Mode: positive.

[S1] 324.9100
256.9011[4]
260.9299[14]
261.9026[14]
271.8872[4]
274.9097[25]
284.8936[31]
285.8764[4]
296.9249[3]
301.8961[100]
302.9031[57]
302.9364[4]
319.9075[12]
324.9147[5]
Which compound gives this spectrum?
Likely inorganic or metal-containing ion. Confidence 0.80. RT 804 s.

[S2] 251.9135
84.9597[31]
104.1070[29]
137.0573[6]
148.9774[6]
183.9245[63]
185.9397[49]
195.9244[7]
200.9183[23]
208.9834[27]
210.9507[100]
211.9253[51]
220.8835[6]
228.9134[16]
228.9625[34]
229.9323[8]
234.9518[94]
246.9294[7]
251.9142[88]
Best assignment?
Likely inorganic or metal-containing ion. Confidence 0.80. RT 836 s.

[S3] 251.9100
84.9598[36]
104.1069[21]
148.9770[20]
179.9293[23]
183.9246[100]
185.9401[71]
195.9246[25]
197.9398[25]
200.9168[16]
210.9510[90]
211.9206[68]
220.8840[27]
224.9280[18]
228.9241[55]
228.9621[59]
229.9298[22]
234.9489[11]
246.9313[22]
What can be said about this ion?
Likely inorganic or metal-containing ion. Confidence 0.80. RT 810 s.

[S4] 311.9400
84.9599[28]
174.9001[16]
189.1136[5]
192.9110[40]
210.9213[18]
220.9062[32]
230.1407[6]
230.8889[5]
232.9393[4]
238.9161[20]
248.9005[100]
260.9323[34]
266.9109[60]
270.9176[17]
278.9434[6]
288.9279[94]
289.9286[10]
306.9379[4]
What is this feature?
Likely inorganic or metal-containing ion. Confidence 0.80. RT 804 s.

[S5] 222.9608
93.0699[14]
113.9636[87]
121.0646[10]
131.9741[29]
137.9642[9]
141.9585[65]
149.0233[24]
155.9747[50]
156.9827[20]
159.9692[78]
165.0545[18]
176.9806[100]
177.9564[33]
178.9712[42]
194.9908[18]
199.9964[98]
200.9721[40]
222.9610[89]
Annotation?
Likely inorganic or metal-containing ion. Confidence 0.80. RT 803 s.

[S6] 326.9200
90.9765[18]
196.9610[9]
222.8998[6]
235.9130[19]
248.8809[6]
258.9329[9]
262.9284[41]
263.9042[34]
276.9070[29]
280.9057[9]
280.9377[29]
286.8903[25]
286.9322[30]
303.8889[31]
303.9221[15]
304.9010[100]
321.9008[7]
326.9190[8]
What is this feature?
Likely inorganic or metal-containing ion. Confidence 0.80. RT 795 s.

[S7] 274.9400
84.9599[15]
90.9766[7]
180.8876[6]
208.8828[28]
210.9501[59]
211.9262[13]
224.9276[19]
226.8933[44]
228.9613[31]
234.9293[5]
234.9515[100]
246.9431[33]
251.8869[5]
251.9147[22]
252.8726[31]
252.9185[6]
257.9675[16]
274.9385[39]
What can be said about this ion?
Likely inorganic or metal-containing ion. Confidence 0.80. RT 831 s.

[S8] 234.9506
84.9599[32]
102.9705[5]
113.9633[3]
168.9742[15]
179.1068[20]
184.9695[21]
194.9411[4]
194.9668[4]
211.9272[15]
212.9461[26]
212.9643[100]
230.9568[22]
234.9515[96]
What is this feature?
Likely inorganic or metal-containing ion. Confidence 0.80. RT 835 s.

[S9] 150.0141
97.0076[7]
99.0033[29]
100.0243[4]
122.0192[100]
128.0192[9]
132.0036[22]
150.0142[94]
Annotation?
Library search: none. No formula scored well. Mass differences fit H2O to 132.0036, CO to 122.0192. RT 847 s.

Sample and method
Source given for the study: environmental samples
Mass spectrometer: Q Exactive
Preparation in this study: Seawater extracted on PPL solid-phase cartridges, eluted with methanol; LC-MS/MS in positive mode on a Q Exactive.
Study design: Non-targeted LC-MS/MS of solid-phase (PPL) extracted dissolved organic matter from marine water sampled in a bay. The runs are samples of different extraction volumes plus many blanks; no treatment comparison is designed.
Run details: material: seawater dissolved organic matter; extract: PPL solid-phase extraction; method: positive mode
Data set: Marine DOM Hawaii K-Bay Survey
Keywords: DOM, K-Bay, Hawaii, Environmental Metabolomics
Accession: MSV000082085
